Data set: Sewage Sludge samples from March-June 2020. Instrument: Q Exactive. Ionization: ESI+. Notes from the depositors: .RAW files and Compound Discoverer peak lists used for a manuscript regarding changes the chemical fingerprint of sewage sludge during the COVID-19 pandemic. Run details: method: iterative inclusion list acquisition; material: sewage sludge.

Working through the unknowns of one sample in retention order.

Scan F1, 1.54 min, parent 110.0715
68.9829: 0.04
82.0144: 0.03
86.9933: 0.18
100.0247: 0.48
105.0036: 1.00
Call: Likely formula C5H7N3 ([M+H]+, ion C5H8N3+). Much of the strong signal is not assigned to this ion.

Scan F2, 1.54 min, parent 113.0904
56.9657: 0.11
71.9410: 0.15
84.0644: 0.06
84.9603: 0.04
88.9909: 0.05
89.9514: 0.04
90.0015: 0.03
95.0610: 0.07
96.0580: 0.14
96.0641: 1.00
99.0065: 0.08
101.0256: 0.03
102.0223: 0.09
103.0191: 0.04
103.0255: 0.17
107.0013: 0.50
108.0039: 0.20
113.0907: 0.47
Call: Best ion formula, uncertain: C5H10N3+. What was isolated is the M+1 isotope of that ion.

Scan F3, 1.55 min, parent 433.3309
53.0030: 0.03
57.0708: 0.54 C4H9+
71.0864: 0.81 C5H11+
85.1019: 0.69 C6H13+
92.0120: 0.06
127.1481: 0.06 C9H19+
149.0233: 1.00 C8H5O3+
167.0333: 0.04
240.9511: 0.03
337.2032: 0.04
Call: Likely formula C27H44O4 ([M+H]+, ion C27H45O4+). Class: Benzene and substituted derivatives. (p = 0.92).
Chance of each structure for C27H44O4 [M+H]+: CC(C)CCCCCCCOC(=O)c1ccccc1C(=O)OCCCCCCC(C)C, p=14%; 2-O-decyl 1-O-nonyl benzene-1,2-dicarboxylate, CCCCCCCCCCOC(=O)c1ccccc1C(=O)OCCCCCCCCC, p=9%; something else, p=77%

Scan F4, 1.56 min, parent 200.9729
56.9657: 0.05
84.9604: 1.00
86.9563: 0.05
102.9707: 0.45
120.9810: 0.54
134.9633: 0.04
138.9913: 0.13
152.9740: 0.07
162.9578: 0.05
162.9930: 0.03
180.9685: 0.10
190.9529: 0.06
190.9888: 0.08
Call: Likely inorganic or metal-containing ion. (p = 0.80)

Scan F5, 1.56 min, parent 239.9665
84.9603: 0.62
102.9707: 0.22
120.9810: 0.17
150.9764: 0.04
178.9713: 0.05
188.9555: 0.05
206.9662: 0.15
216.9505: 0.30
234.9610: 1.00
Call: Likely inorganic or metal-containing ion. (p = 0.80)

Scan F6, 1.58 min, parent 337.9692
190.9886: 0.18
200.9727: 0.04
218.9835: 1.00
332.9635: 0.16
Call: Likely inorganic or metal-containing ion. (p = 0.80)

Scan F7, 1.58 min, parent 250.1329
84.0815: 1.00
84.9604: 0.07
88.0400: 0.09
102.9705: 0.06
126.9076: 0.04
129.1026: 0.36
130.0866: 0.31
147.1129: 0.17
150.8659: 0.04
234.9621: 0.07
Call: Small ions: 147.1129 C6H15N2O2+, 130.0866 C6H12NO2+, 129.1026 C6H13N2O+, 88.0400 C3H6NO2+, 84.0815 C5H10N+. Often a marker: 84.0815 (lysine or pipecolate immonium); isomers are possible. Formula: undetermined. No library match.

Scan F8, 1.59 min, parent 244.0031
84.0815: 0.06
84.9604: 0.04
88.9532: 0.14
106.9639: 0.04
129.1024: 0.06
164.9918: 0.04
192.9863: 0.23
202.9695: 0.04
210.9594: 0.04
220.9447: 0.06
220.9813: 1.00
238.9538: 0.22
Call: Likely inorganic or metal-containing ion. (p = 0.80)
